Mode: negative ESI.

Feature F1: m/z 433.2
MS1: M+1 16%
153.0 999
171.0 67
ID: Tentative composition C21H38O7P-. A better scan would help confirm this. RT 32.5 min. CE 35.

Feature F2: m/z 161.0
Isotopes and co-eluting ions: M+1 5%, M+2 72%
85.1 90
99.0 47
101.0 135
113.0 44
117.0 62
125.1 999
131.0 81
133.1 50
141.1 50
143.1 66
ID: Tentative composition C6H3Cl2O-. Possibly formed in the source. RT 32.6 min. CE 35.

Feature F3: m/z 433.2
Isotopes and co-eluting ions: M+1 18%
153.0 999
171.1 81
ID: Tentative composition C21H38O7P-. A better scan would help confirm this. RT 32.5 min. CE 35.

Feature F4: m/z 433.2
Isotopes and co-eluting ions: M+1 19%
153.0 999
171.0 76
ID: Tentative composition C21H38O7P-. A better scan would help confirm this. RT 32.6 min. CE 35.

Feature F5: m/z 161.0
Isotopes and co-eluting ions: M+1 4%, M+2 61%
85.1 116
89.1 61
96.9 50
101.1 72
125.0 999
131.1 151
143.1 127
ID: Tentative composition C6H3Cl2O-. Possibly formed in the source. RT 32.5 min. CE 35.

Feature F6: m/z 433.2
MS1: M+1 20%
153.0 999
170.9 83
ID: Tentative composition C21H38O7P-. RT 32.5 min. CE 35.

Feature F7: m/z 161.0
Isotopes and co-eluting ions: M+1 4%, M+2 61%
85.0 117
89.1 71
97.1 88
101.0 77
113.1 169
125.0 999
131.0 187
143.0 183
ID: Tentative composition C6H3Cl2O-. Possibly formed in the source. RT 32.6 min. CE 35.

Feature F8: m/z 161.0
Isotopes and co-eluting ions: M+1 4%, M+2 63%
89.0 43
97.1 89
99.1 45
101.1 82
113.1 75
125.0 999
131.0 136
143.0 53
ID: Tentative composition C6H3Cl2O-. Possibly formed in the source. RT 32.5 min. CE 35.

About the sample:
Listed for the study as a whole: Jatropha curcas, blank sample
Acquired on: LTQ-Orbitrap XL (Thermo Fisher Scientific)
Sample metadata: dev stage: stage 1 (female flower-buds); isolate: KDRI2022_SE15_JC0001; tissue: fruit
Study: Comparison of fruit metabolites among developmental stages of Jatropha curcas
